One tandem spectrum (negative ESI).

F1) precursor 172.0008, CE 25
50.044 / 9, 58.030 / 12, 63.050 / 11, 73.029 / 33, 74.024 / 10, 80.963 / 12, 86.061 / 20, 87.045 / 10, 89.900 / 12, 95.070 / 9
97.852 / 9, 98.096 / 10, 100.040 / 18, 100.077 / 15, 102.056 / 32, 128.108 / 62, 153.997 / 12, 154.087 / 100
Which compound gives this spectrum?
Unassigned. RT = 942 s

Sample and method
Organism or sample type: Mus musculus
Acquired on: Thermo Scientific Orbitrap Fusion
Study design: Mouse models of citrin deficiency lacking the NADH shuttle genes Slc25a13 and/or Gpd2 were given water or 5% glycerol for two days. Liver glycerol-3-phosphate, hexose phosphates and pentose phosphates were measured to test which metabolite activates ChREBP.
Sample metadata: treatment: 5% glycerol in drinking water; method: hexose and pentose phosphate analysis with 13C yeast extract standard; time: 2 days; genotype: Gpd2 knockout; material: liver
Title: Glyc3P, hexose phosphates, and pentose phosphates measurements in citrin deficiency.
